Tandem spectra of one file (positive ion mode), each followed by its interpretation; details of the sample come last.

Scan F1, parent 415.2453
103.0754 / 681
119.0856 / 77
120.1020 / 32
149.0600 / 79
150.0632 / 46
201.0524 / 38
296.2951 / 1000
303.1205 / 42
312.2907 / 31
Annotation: Composition C18H40O8P+; not identified further. A better scan would help confirm this. Some main peaks are unassigned, so the spectrum may be mixed. Elutes at 9.7 min.

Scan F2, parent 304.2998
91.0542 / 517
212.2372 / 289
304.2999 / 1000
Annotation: Benzododecinium, CCCCCCCCCCCC[N+](C)(C)Cc1ccccc1 or a close isomer (C21H38N, [M]+). Elutes at 9.8 min.
Ranked candidates for C21H38N [M]+: Benzododecinium, CCCCCCCCCCCC[N+](C)(C)Cc1ccccc1: 0.97; not listed: 0.03
Annotated peaks: 91.0542 C7H7+; 212.2372 C14H30N+ (C7H8 lost); 304.2999 C21H38N+ (precursor)

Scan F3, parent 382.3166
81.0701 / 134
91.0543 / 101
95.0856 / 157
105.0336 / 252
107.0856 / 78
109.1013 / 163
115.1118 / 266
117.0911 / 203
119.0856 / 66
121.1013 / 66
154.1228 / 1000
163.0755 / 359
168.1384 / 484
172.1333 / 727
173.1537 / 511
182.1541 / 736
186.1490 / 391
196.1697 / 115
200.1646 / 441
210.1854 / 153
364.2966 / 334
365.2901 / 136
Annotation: Mass differences fit NH3 to 365.2901. By mass alone: 173.1537 C10H21O2+, 172.1333 C9H18NO2+, 168.1384 C10H18NO+, 154.1228 C9H16NO+, 121.1013 C9H13+, 119.0856 C9H11+, 117.0911 C6H13O2+, 115.1118 C7H15O+, 109.1013 C8H13+, 107.0856 C8H11+, 95.0856 C7H11+, 91.0543 C7H7+, 81.0701 C6H9+. Elutes at 9.8 min.

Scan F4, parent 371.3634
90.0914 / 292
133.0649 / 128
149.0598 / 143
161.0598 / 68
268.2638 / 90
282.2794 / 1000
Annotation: Likely formula C22H47N2O2 ([M]+, ion C22H47N2O2+). Elutes at 9.9 min.
Ranked candidates for C22H47N2O2 [M]+: CCCCCCCCCCCCCCC(=O)NCCC[N+](C)(C)CCO: 0.24; CCCCCCCCCCCCCCCC(=O)NCC[N+](C)(C)CCO (in silico): 0.15; not listed: 0.61
Annotated peaks: 90.0914 C4H12NO+; 268.2638 C17H34NO+; 282.2794 C18H36NO+ (C4H11NO lost)

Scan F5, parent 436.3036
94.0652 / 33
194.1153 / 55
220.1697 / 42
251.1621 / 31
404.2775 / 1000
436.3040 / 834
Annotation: Tentative composition C23H43NNaO5+. Elutes at 9.9 min.
Annotated peaks: 194.1153 C9H17NNaO2+; 220.1697 C14H22NO+; 404.2775 C22H39NNaO4+ (CH4O lost); 436.3040 C23H43NNaO5+ (precursor)

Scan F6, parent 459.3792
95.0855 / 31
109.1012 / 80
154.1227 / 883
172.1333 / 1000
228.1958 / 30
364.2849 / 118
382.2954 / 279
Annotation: Formula candidates: C25H51N2O5+ (100% of fragment height). If C25H51N2O5+: fragments: 382.2954 C22H40NO4+, 364.2849 C22H38NO3+, 172.1333 C9H18NO2+, 154.1227 C9H16NO+, 109.1012 C8H13+. Elutes at 9.9 min.

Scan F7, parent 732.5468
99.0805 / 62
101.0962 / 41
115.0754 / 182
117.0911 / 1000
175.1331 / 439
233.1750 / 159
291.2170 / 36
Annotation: [M+NH4]+ of C36H74O13, probably PPG (12), CC(O)COC(C)COC(C)COC(C)COC(C)COC(C)COC(C)COC(C)COC(C)COC(C)COC(C)COC(C)CO. Elutes at 9.9 min.
Ranked candidates for C36H74O13 [M+NH4]+: PPG (12), CC(O)COC(C)COC(C)COC(C)COC(C)COC(C)COC(C)COC(C)COC(C)COC(C)COC(C)COC(C)CO: 0.89; not listed: 0.11
Annotated peaks: 99.0805 C6H11O+; 101.0962 C6H13O+; 115.0754 C6H11O2+; 117.0911 C6H13O2+; 175.1331 C9H19O3+; 233.1750 C12H25O4+

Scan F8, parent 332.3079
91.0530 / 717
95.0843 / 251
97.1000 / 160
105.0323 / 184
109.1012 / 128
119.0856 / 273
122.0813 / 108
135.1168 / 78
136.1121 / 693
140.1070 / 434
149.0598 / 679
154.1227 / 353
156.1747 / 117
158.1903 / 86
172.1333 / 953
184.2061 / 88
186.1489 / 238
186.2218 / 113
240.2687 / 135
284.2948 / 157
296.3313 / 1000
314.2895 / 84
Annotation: Mass differences fit HCl to 296.3313. By mass alone: 158.1903 C10H24N+, 156.1747 C10H22N+, 136.1121 C9H14N+, 135.1168 C10H15+, 122.0813 C4H12NO3+, 119.0856 C9H11+, 109.1012 C8H13+. Elutes at 10.0 min.

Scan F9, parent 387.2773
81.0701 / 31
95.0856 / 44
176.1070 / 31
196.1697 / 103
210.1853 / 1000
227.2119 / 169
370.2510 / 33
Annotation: Formula candidates: C21H40ClN2O2+ (93% of fragment height). Elutes at 10.0 min.

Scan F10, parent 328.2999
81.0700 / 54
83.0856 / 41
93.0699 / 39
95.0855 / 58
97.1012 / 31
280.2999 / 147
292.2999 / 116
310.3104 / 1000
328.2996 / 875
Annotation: By mass alone: 95.0855 C7H11+, 81.0700 C6H9+. Elutes at 10.0 min.

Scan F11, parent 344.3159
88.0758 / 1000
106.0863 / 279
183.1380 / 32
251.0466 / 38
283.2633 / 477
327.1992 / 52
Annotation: Tentatively N,N-bis(2-hydroxyethyl)hexadecanamide, CCCCCCCCCCCCCCCC(=O)N(CCO)CCO or a related isomer (C20H41NO3, [M+H]+). Elutes at 10.0 min.
Ranked candidates for C20H41NO3 [M+H]+: N,N-bis(2-hydroxyethyl)hexadecanamide, CCCCCCCCCCCCCCCC(=O)N(CCO)CCO: 0.63; 2-(2-hydroxyethylamino)ethyl hexadecanoate, CCCCCCCCCCCCCCCC(=O)OCCNCCO (in silico): 0.04; not listed: 0.33
Annotated peaks: 88.0758 C4H10NO+; 106.0863 C4H12NO2+; 283.2633 C18H35O2+ (C2H7NO lost)

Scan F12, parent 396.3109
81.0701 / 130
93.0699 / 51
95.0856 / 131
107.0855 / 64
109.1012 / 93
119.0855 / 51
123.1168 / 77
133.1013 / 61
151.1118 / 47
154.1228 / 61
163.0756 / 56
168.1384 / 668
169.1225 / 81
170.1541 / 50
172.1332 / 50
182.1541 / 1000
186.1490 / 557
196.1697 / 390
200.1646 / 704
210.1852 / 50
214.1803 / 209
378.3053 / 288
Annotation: Tentative composition C23H42NO4+. A better scan would help confirm this. Elutes at 10.0 min.
Annotated peaks: 81.0701 C6H9+; 93.0699 C7H9+; 95.0856 C7H11+; 107.0855 C8H11+; 109.1012 C8H13+; 119.0855 C9H11+; 123.1168 C9H15+; 133.1013 C10H13+; 151.1118 C10H15O+; 154.1228 C9H16NO+; 163.0756 C10H11O2+; 168.1384 C10H18NO+; 169.1225 C10H17O2+; 170.1541 C10H20NO+; 172.1332 C9H18NO2+; 182.1541 C11H20NO+; 186.1490 C10H20NO2+; 196.1697 C12H22NO+; 200.1646 C11H22NO2+; 210.1852 C13H24NO+; 214.1803 C12H24NO2+

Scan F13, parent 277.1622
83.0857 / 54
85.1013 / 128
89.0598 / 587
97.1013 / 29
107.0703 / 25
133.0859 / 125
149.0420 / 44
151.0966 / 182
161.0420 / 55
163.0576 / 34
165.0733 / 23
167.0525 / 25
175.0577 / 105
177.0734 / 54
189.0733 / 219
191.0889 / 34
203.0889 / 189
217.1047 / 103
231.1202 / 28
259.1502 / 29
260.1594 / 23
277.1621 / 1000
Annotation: Tentative composition C17H25OS+. A better scan would help confirm this. Elutes at 10.1 min.

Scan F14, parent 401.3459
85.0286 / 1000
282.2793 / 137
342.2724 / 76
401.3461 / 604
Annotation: Tentative composition C23H46NO4+. The selected precursor is its M+1 isotope peak. Elutes at 10.1 min.

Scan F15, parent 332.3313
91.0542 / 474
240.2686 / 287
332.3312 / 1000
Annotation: Benzyl-dimethyl-tetradecylammonium, CCCCCCCCCCCCCC[N+](C)(C)Cc1ccccc1 or a close isomer (C23H42N, [M]+). Class: Benzene and substituted derivatives. Elutes at 10.1 min.
Ranked candidates for C23H42N [M]+: Benzyl-dimethyl-tetradecylammonium, CCCCCCCCCCCCCC[N+](C)(C)Cc1ccccc1: 0.97; not listed: 0.03
Annotated peaks: 91.0542 C7H7+; 240.2686 C16H34N+ (C7H8 lost); 332.3312 C23H42N+ (precursor)

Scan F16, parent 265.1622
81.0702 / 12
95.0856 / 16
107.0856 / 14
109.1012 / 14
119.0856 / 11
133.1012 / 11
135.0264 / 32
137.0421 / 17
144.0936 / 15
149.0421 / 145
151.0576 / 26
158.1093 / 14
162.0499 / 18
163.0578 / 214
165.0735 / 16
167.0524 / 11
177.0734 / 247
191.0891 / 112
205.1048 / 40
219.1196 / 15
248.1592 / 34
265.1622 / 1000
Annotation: Tentative composition C16H25OS+. Elutes at 10.2 min.
Annotated peaks: 81.0702 C6H9+; 95.0856 C7H11+; 107.0856 C8H11+; 109.1012 C8H13+; 119.0856 C9H11+; 133.1012 C10H13+; 135.0264 C8H7S+; 137.0421 C8H9S+; 149.0421 C9H9S+; 151.0576 C9H11S+; 163.0578 C10H11S+; 165.0735 C10H13S+; 167.0524 C9H11OS+ (C7H14 lost); 177.0734 C11H13S+ (C5H12O lost); 191.0891 C12H15S+ (C4H10O lost); 205.1048 C13H17S+ (C3H8O lost); 219.1196 C14H19S+ (C2H6O lost); 248.1592 C16H24S+•; 265.1622 C16H25OS+ (precursor)

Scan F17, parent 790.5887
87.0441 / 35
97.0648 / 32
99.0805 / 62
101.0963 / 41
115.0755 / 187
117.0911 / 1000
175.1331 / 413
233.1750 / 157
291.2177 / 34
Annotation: [M+NH4]+ of C39H80O14, probably CC(O)COC(C)COC(C)COC(C)COC(C)COC(C)COC(C)COC(C)COC(C)COC(C)COC(C)COC(C)COC(C)CO. Elutes at 10.2 min.
Ranked candidates for C39H80O14 [M+NH4]+: CC(O)COC(C)COC(C)COC(C)COC(C)COC(C)COC(C)COC(C)COC(C)COC(C)COC(C)COC(C)COC(C)CO: 0.76; not listed: 0.24
Annotated peaks: 99.0805 C6H11O+; 101.0963 C6H13O+; 115.0755 C6H11O2+; 117.0911 C6H13O2+; 175.1331 C9H19O3+; 233.1750 C12H25O4+

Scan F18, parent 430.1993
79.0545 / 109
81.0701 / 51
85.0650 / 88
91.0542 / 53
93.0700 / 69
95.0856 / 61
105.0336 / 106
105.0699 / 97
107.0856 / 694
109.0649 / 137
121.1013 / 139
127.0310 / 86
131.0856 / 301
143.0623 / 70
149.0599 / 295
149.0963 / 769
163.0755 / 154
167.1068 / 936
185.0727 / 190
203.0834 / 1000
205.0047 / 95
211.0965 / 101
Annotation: Tentative composition C22H33KNO5+. Another ion of the same compound would help confirm this. Elutes at 10.2 min.
Annotated peaks: 79.0545 C6H7+; 81.0701 C6H9+; 85.0650 C5H9O+; 91.0542 C7H7+; 93.0700 C7H9+; 95.0856 C7H11+; 105.0336 C7H5O+; 105.0699 C8H9+; 107.0856 C8H11+; 109.0649 C7H9O+; 121.1013 C9H13+; 131.0856 C10H11+; 149.0599 C9H9O2+; 149.0963 C10H13O+; 163.0755 C10H11O2+; 167.1068 C10H15O2+; 185.0727 C11H14K+; 203.0834 C11H16KO+; 211.0965 C11H15O4+

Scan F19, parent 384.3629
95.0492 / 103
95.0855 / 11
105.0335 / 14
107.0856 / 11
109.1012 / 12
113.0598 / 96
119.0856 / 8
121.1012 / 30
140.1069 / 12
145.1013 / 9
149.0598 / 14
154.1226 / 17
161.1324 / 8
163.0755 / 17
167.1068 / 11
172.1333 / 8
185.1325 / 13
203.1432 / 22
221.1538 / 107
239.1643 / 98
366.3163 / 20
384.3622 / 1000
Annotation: By mass alone: 172.1333 C9H18NO2+, 167.1068 C10H15O2+, 161.1324 C12H17+, 154.1226 C9H16NO+, 145.1013 C11H13+, 140.1069 C8H14NO+, 121.1012 C9H13+, 119.0856 C9H11+, 113.0598 C6H9O2+, 109.1012 C8H13+, 107.0856 C8H11+, 95.0855 C7H11+, 95.0492 C6H7O+. Elutes at 10.2 min.

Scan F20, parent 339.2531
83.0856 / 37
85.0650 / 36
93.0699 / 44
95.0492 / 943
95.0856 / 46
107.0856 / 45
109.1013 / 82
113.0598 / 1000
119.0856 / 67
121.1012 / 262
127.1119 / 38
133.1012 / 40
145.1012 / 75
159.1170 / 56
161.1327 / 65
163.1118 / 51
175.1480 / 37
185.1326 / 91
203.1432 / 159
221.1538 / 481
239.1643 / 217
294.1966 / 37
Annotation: Likely formula C20H34O4 ([M+H]+, ion C20H35O4+). Elutes at 10.2 min.
Annotated peaks: 93.0699 C7H9+; 95.0492 C6H7O+; 95.0856 C7H11+; 107.0856 C8H11+; 109.1013 C8H13+; 113.0598 C6H9O2+; 119.0856 C9H11+; 121.1012 C9H13+; 133.1012 C10H13+; 145.1012 C11H13+; 159.1170 C12H15+; 161.1327 C12H17+; 163.1118 C11H15O+; 185.1326 C14H17+; 221.1538 C14H21O2+; 239.1643 C14H23O3+

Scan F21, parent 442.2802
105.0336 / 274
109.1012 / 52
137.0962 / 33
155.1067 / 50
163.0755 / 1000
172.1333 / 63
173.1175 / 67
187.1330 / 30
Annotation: Tentative composition C23H40NO7+. Elutes at 10.3 min.
Annotated peaks: 105.0336 C7H5O+; 109.1012 C8H13+; 155.1067 C9H15O2+; 163.0755 C10H11O2+; 172.1333 C9H18NO2+; 173.1175 C9H17O3+

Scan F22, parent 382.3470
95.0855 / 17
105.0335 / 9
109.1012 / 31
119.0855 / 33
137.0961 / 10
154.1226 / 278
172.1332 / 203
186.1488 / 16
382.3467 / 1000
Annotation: By mass alone: 172.1332 C9H18NO2+, 154.1226 C9H16NO+, 119.0855 C9H11+, 109.1012 C8H13+, 95.0855 C7H11+. Elutes at 10.3 min.

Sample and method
Source given for the study: environmental samples
MS platform: Q Exactive
Study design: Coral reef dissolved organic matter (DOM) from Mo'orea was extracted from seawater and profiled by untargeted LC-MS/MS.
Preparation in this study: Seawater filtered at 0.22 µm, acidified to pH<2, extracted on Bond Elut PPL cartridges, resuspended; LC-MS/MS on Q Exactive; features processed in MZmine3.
Material: seawater DOM (PPL extract)
Method: Q Exactive LC-MS/MS, PPL extract
Setting: coral reef, Mo'orea
Data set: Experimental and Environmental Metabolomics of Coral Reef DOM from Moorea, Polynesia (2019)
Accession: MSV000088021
